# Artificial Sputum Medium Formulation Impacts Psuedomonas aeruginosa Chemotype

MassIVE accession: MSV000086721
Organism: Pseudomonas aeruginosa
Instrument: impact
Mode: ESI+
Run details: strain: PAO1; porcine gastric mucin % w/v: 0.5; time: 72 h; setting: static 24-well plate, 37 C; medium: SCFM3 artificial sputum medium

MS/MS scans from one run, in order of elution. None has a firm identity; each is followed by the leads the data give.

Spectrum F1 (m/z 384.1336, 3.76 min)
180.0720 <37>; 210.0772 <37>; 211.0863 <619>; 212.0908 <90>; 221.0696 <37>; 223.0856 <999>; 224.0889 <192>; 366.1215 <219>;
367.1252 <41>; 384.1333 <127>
Ion formula probably C23H18N3O3+. This scan alone may not settle the call. Confidence 0.68.
Fragment ions: 211.0863 = C13H11N2O+ (loss of C10H7NO2); 223.0856 = C14H11N2O+ (loss of C9H7NO2); 366.1215 = C23H16N3O2+ (loss of H2O); 384.1333 = C23H18N3O3+ (precursor)

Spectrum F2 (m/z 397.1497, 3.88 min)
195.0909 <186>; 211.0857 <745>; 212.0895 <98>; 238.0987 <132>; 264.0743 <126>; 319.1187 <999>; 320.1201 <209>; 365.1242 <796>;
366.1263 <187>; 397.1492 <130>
Losses from the precursor: CH4O to 365.1242. No confident formula. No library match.

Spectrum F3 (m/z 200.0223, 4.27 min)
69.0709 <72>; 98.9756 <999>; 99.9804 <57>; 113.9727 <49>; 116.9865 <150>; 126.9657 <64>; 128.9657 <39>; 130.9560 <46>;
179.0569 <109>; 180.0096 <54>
Reads as inorganic or metal-containing ion. Confidence 0.80.

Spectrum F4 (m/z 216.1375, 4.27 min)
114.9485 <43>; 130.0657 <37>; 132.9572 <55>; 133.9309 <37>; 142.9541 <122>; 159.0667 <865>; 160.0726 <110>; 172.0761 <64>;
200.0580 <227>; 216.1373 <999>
Tentatively Pseudane V, CCCCCc1cc(=O)c2ccccc2[nH]1 (C14H17NO, [M+H]+). Class: Quinolines and derivatives. Confidence 0.57.
Chance of each structure for C14H17NO [M+H]+: Pseudane V, CCCCCc1cc(=O)c2ccccc2[nH]1 (0.57); 2-isopentylquinoline-4-one, CC(C)CCc1cc(=O)c2ccccc2[nH]1 (0.08); not listed (0.35)
Fragment ions: 130.0657 = C9H8N+ (loss of C5H10O); 172.0761 = C11H10NO+ (loss of C3H8); 216.1373 = C14H18NO+ (precursor)

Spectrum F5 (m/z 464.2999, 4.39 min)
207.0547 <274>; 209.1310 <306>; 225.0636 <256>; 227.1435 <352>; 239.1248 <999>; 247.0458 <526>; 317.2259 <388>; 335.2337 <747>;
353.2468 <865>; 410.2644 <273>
Ion formula probably C26H42NO6+. Class: Steroids and steroid derivatives. Confidence 0.89.
Chance of each structure for C26H41NO6 [M+H]+: 7-oxo-glycodeoxycholate, CC(CCC(=O)NCC(=O)O)C1CCC2C3C(=O)CC4CC(O)CCC4(C)C3CC(O)C12C (0.38); not listed (0.62)
Fragment ions: 209.1310 = C16H17+; 227.1435 = C16H19O+; 317.2259 = C24H29+ (loss of C2H13NO6); 335.2337 = C24H31O+ (loss of C2H11NO5); 353.2468 = C24H33O2+ (loss of C2H9NO4)

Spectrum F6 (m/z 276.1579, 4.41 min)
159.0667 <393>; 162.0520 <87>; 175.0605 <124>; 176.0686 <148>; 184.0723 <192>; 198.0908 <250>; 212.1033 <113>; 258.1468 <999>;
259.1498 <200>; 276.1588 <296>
The ion is C16H22NO3+. This scan alone may not settle the call. Confidence 0.95.
Fragment ions: 198.0908 = C13H12NO+ (loss of C3H10O2); 258.1468 = C16H20NO2+ (loss of H2O); 276.1588 = C16H22NO3+ (precursor)

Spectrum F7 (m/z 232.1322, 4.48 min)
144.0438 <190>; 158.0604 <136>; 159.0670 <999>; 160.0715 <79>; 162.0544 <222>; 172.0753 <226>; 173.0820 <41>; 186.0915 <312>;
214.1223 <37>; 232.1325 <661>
Tentatively 1-hydroxy-2-pentylquinolin-4-one, CCCCCc1cc(=O)c2ccccc2n1O (C14H17NO2, [M+H]+). Class: Quinolines and derivatives. Confidence 0.59.
Chance of each structure for C14H17NO2 [M+H]+: 1-hydroxy-2-pentylquinolin-4-one, CCCCCc1cc(=O)c2ccccc2n1O (0.59); not listed (0.41)
Fragment ions: 144.0438 = C9H6NO+ (loss of C5H12O); 158.0604 = C10H8NO+ (loss of C4H10O); 162.0544 = C9H8NO2+ (loss of C5H10); 172.0753 = C11H10NO+ (loss of C3H8O); 186.0915 = C12H12NO+ (loss of C2H6O); 232.1325 = C14H18NO2+ (precursor)

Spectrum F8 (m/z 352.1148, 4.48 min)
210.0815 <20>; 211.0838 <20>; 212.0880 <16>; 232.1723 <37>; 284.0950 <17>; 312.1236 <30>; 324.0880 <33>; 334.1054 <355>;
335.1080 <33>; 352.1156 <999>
The ion is C18H19NNaO5+. This scan alone may not settle the call. Confidence 0.94.
Fragment ions: 312.1236 = C18H18NO4+ (loss of HNaO); 334.1054 = C18H17NNaO4+ (loss of H2O); 352.1156 = C18H19NNaO5+ (precursor)

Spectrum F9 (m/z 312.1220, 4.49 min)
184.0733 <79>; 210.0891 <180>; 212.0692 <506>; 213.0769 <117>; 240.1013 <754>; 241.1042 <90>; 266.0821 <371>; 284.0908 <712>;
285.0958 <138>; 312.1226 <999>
Ion C18H18NO4+, likely [M+H]+ of C18H17NO4; structure open. Confidence 0.83.
Chance of each structure for C18H17NO4 [M+H]+: CCOC(=O)c1oc2c(c1C)c(=O)n1c3c(cccc23)CCC1 (in silico) (0.10); not listed (0.90)
Fragment ions: 210.0891 = C14H12NO+ (loss of C4H6O3); 212.0692 = C13H10NO2+ (loss of C5H8O2); 240.1013 = C15H14NO2+ (loss of C3H4O2); 266.0821 = C16H12NO3+ (loss of C2H6O); 284.0908 = C16H14NO4+ (loss of C2H4); 312.1226 = C18H18NO4+ (precursor)

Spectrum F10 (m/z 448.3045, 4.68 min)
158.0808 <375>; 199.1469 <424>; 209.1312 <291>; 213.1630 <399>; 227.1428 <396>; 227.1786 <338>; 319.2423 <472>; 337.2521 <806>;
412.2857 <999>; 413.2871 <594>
Tentatively glycocholic acid, CC(CCC(=O)NCC(=O)O)C1CCC2C3C(O)CC4CC(O)CCC4(C)C3CC(O)C12C (C26H43NO6, [M+H-H2O]+). Class: Steroids and steroid derivatives. Confidence 0.64.
Chance of each structure for C26H43NO6 [M+H-H2O]+: glycocholic acid, CC(CCC(=O)NCC(=O)O)C1CCC2C3C(O)CC4CC(O)CCC4(C)C3CC(O)C12C (0.64); CC(CCC(=O)NCC(=O)O)C1CCC2C3(O)CCC4CC(O)CCC4(C)C3CC(O)C12C (0.06); not listed (0.30)
Fragment ions: 158.0808 = C7H12NO3+; 199.1469 = C15H19+; 209.1312 = C16H17+; 213.1630 = C16H21+; 227.1428 = C16H19O+; 227.1786 = C17H23+; 319.2423 = C24H31+ (loss of C2H11NO5); 337.2521 = C24H33O+ (loss of C2H9NO4); 412.2857 = C26H38NO3+ (loss of 2 H2O)

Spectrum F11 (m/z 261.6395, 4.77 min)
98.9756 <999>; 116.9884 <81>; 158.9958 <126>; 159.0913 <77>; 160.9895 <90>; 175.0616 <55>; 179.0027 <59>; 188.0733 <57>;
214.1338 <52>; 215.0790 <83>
Reads as inorganic or metal-containing ion. This scan alone may not settle the call. Confidence 0.78.

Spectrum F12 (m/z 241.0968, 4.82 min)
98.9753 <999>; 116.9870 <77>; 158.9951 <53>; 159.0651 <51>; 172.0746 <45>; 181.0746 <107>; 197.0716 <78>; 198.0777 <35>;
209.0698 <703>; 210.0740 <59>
Ion formula probably C14H13N2O2+. Some main peaks are unassigned, so the spectrum may be mixed.

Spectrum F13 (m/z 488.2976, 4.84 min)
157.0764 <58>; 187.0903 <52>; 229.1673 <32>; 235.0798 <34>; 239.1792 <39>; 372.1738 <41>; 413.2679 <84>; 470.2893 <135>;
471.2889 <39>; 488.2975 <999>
Ion formula probably C26H43NNaO6+. This scan alone may not settle the call.

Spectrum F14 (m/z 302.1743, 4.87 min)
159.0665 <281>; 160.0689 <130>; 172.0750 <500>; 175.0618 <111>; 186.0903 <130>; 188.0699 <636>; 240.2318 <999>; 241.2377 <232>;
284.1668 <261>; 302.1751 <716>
The ion is C18H24NO3+. This scan alone may not settle the call.

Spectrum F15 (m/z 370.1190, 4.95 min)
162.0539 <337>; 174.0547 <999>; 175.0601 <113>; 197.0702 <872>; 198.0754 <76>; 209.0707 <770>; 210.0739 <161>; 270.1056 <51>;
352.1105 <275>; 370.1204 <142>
Losses from the precursor: H2O to 352.1105. Formula candidates: C16H18F2N3O5+, score 0.30. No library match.

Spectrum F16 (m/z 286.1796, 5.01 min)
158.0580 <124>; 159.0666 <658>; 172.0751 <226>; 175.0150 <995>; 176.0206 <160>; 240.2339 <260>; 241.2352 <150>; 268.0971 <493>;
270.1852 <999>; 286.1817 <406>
Ion formula probably C18H24NO2+.

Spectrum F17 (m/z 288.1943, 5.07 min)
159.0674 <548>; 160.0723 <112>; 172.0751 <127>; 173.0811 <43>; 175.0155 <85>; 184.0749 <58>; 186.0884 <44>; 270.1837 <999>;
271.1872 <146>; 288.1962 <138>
Ion formula probably C18H26NO2+. This scan alone may not settle the call. Confidence 0.82.
Fragment ions: 172.0751 = C11H10NO+ (loss of C7H16O); 270.1837 = C18H24NO+ (loss of H2O); 288.1962 = C18H26NO2+ (precursor)

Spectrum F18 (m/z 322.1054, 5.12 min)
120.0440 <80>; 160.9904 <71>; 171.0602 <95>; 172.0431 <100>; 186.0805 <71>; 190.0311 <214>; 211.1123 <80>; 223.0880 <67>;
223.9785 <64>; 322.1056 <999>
Ion formula probably C17H17NNaO4+. This ion alone may not settle the call.

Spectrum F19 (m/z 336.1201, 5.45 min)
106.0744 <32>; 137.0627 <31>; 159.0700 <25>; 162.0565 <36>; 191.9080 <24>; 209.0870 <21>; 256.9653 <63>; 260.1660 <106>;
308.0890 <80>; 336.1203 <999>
Ion formula probably C18H19NNaO4+. This scan alone may not settle the call.

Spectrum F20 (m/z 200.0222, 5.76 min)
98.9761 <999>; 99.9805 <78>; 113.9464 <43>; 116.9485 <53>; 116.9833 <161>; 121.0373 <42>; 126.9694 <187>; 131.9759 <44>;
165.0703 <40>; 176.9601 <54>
Reads as inorganic or metal-containing ion. Confidence 0.80.

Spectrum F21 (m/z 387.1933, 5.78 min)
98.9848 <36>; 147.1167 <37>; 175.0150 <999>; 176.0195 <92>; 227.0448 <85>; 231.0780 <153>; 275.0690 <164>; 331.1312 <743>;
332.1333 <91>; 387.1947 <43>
Ion formula probably C19H32O6P+. Confidence 0.66.
Chance of each structure for C19H31O6P [M+H]+: CC(C)(C)c1ccc(OP2(=O)OCC(CO)(CO)CO2)c(C(C)(C)C)c1 (in silico) (0.18); not listed (0.82)
Fragment ions: 175.0150 = C6H8O4P+; 227.0448 = C10H12O4P+ (loss of C9H20O2); 231.0780 = C10H16O4P+ (loss of C9H16O2); 275.0690 = C11H16O6P+ (loss of C8H16); 331.1312 = C15H24O6P+ (loss of C4H8); 387.1947 = C19H32O6P+ (precursor)

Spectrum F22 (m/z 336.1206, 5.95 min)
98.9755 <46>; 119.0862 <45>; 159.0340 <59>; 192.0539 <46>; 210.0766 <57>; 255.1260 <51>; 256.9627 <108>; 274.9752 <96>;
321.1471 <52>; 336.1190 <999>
Ion formula probably C18H19NNaO4+. This scan alone may not settle the call.

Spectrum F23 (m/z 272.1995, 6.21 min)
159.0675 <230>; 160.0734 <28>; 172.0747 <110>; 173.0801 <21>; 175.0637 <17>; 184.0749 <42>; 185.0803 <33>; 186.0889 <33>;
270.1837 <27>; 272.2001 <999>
Ion C18H26NO+, likely [M+H]+ of C18H25NO; structure open. This scan alone may not settle the call. Confidence 0.81.
Chance of each structure for C18H25NO [M+H]+: 2-Nonylquinolin-4(1h)-One, CCCCCCCCCc1cc(=O)c2ccccc2[nH]1 (0.25); not listed (0.75)
Fragment ions: 172.0747 = C11H10NO+ (loss of C7H16); 272.2001 = C18H26NO+ (precursor)

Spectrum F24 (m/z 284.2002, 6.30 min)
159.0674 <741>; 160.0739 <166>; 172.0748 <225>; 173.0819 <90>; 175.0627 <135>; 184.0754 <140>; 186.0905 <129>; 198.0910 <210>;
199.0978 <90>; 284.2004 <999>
Ion C19H26NO+, likely [M+H]+ of C19H25NO; structure open. Class: Quinolines and derivatives. Confidence 0.88.
Chance of each structure for C19H25NO [M+H]+: CCCCCCCC=CCc1cc(=O)c2ccccc2[nH]1 (in silico) (0.10); not listed (0.90)
Fragment ions: 172.0748 = C11H10NO+ (loss of C8H16); 184.0754 = C12H10NO+ (loss of C7H16); 186.0905 = C12H12NO+ (loss of C7H14); 198.0910 = C13H12NO+ (loss of C6H14); 284.2004 = C19H26NO+ (precursor)

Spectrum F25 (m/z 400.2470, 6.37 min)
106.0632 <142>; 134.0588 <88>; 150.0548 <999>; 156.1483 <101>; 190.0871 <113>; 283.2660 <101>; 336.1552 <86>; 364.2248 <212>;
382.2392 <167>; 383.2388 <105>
Ion formula probably C24H34NO4+. Confidence 0.61.
Chance of each structure for C24H33NO4 [M+H]+: Aspochalasin A, CC1=CC2C=C(C)C(C)C3C(CC(C)C)N=C(O)C23C(=O)CCC(=O)C(=O)CC1 (0.20); Aspochalasin B, CC1=CC2C=C(C)C(C)C3C(CC(C)C)NC(=O)C23C(=O)C=CC(=O)C(O)CC1 (0.09); not listed (0.71)
Fragment ions: 134.0588 = C8H8NO+; 150.0548 = C8H8NO2+; 190.0871 = C11H12NO2+; 364.2248 = C24H30NO2+ (loss of 2 H2O); 382.2392 = C24H32NO3+ (loss of H2O)

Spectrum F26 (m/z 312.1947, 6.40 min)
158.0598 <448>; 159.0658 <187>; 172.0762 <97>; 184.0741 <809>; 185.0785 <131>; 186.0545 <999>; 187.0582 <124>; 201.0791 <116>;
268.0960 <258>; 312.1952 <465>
Formula candidates: C20H26NO2+, score 0.85. Top candidate: [M+H]+ of C20H25NO2. If C20H26NO2+: fragment formulas: 186.0545 C11H8NO2+, 184.0741 C12H10NO+, 172.0762 C11H10NO+, 158.0598 C10H8NO+. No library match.

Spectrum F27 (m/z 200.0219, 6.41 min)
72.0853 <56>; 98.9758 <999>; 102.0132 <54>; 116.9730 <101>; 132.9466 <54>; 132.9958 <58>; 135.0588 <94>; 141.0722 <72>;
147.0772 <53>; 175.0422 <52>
Reads as inorganic or metal-containing ion. This scan alone may not settle the call. Confidence 0.78.

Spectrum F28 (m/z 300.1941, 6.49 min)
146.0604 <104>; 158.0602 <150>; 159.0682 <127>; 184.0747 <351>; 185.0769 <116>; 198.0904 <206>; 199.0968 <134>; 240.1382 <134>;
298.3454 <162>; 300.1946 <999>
No confident formula. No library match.

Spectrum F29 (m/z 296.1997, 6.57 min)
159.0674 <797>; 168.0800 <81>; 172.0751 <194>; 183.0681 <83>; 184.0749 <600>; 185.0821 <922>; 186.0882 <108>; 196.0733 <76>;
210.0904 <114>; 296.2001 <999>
Formula candidates: C20H26NO+, score 0.87. Top candidate: [M+H]+ of C20H25NO. If C20H26NO+: fragment formulas: 210.0904 C14H12NO+, 184.0749 C12H10NO+, 172.0751 C11H10NO+, 168.0800 C12H10N+. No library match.

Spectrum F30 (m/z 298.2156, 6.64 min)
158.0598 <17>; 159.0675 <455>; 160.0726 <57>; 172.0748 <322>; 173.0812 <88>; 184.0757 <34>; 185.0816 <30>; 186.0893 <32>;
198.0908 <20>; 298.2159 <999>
[M+H]+ of C20H27NO; a weak lead is CCCCCCCCC=CCc1cc(=O)c2ccccc2[nH]1 or something close to it. Class: Quinolines and derivatives. Confidence 0.53.
Chance of each structure for C20H27NO [M+H]+: CCCCCCCCC=CCc1cc(=O)c2ccccc2[nH]1 (0.53); 2-[(E)-dec-1-enyl]-1-methylquinolin-4-one, CCCCCCCCC=Cc1cc(=O)c2ccccc2n1C (0.06); 2-octyl-1-prop-1-enylquinolin-4-one, CC=Cn1c(CCCCCCCC)cc(=O)c2ccccc21 (0.04); not listed (0.37)
Fragment ions: 172.0748 = C11H10NO+ (loss of C9H18); 184.0757 = C12H10NO+ (loss of C8H18); 198.0908 = C13H12NO+ (loss of C7H16); 298.2159 = C20H28NO+ (precursor)

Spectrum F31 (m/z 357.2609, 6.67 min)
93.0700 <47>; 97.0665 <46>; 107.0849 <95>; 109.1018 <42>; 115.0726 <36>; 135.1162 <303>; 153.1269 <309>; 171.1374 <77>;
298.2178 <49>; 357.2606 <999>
Ion C20H37O5+, likely [M+H]+ of C20H36O5; structure open. This scan alone may not settle the call. Confidence 0.71.
Fragment ions: 93.0700 = C7H9+; 107.0849 = C8H11+; 109.1018 = C8H13+; 135.1162 = C10H15+; 153.1269 = C10H17O+; 171.1374 = C10H19O2+ (loss of C10H18O3); 357.2606 = C20H37O5+ (precursor)

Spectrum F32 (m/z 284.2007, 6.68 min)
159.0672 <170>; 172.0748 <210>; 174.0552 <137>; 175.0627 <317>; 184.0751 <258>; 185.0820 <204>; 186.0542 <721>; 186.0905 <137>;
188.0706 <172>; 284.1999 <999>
Probably not a sample metabolite as such: calcium adduct ion, CaC13H30N3O+. Confidence 0.91.

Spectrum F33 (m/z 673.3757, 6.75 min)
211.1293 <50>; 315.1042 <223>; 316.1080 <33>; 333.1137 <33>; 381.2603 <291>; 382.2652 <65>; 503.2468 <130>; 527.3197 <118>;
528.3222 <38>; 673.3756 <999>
[M+Na]+ of C32H58O13; a weak lead is Rha-Rha-C10-C10, CCCCCCCC(CC(=O)O)OC(=O)CC(CCCCCCC)OC1OC(C)C(O)C(O)C1OC1OC(C)C(O)C(O)C1O or something close to it. Class: Fatty Acyls. Confidence 0.67.
Chance of each structure for C32H58O13 [M+Na]+: Rha-Rha-C10-C10, CCCCCCCC(CC(=O)O)OC(=O)CC(CCCCCCC)OC1OC(C)C(O)C(O)C1OC1OC(C)C(O)C(O)C1O (0.67); CCCCCCCC(CC(=O)O)OC(=O)CC(CCCCCCC)OC1OC(C)C(O)C(OC2OC(C)C(O)C(O)C2O)C1O (0.06); CCCCCCCC(CC(=O)O)OC(=O)CC(CCCCCCC)OC1(OC2OC(C)C(O)C(O)C2O)COC(C)C(O)C1O (0.05); CCCCCC(C)C(CC(=O)O)OC(=O)CC(OC1OC(C)C(O)C(O)C1OC1OC(C)C(O)C(O)C1O)C(C)CCCCC (0.04); not listed (0.18)
Fragment ions: 211.1293 = C10H20NaO3+; 673.3756 = C32H58NaO13+ (precursor)

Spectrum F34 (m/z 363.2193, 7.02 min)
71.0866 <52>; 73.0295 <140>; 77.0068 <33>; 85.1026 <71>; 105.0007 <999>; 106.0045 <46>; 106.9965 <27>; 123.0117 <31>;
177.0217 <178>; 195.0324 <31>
Ion formula probably C18H35O5S+. This ion alone may not settle the call. Confidence 0.63.
Fragment ions: 71.0866 = C5H11+; 73.0295 = C3H5O2+; 105.0007 = C3H5O2S+; 177.0217 = C6H9O4S+ (loss of C12H26O)
